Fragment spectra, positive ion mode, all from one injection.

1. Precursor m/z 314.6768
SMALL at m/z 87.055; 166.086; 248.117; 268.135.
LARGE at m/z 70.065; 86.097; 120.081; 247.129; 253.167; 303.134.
Small ions: 87.055 C3H7N2O+, 86.097 C5H12N+, 70.065 C4H8N+. Formula: undetermined. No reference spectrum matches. Elutes at 4.4 min.

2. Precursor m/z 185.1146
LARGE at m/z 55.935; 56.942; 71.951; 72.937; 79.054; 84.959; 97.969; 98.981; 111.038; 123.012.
Formula: undetermined. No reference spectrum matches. Elutes at 4.5 min.

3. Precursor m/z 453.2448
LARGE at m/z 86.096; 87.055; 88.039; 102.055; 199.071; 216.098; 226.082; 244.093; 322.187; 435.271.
Candidate ion formulas, none certain: C19H37N2O10+ 0.67. If right, neutral C19H36N2O10, [M+H]+. If C19H37N2O10+: main product ions: 322.187 C14H28NO7+, 199.071 C8H11N2O4+, 102.055 C4H8NO2+, 88.039 C3H6NO2+, 87.055 C3H7N2O+, 86.096 C5H12N+. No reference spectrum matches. Elutes at 4.5 min.

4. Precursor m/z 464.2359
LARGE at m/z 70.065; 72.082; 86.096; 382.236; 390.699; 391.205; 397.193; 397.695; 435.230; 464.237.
Small ions: 86.096 C5H12N+, 72.082 C4H10N+, 70.065 C4H8N+. Formula: undetermined. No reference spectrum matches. Elutes at 4.5 min.

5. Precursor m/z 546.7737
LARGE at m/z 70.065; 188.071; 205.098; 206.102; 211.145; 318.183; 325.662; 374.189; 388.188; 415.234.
Small ions: 70.065 C4H8N+. Formula: undetermined. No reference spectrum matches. Elutes at 4.5 min.

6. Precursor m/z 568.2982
LARGE at m/z 70.065 [C4H8N+]; 169.134 [C9H17N2O+]; 197.128 [C10H17N2O2+]; 328.224 [C16H30N3O4+]; 338.136; 365.024; 366.033; 367.033; 368.033; 524.044.
Tentative composition C26H42N5O9+. Confidence 0.83. Elutes at 4.6 min.

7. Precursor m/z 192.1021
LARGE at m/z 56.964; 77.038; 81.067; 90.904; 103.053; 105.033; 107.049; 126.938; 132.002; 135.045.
The ion is C11H14NO2+. Some main peaks are unassigned, so the spectrum may be mixed. Elutes at 4.6 min.

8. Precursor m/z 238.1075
LARGE at m/z 70.073; 84.959; 93.069; 95.084 [C7H11+]; 100.991; 103.055 [C8H7+]; 107.051; 112.074; 120.080 [C8H10N+]; 129.022.
Likely formula C12H15NO4 ([M+H]+, ion C12H16NO4+). Confidence 0.81. Elutes at 4.6 min.

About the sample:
Source: Pseudomonas psychrophila
Study design: Pseudomonas psychrophila JB418 was grown on 10% cheese curd agar and extracted with acetonitrile for LC-MS/MS. Individual biological replicates, a pooled replicate, medium controls and solvent blanks were analysed.
This injection: extract: acetonitrile; method: Bruker Impact II qTOF, 100% methanol; medium: 10% cheese curd agar; strain: JB418
Project: 20200311 Pseudomonas psychrophila sp JB418 MS2
Accession: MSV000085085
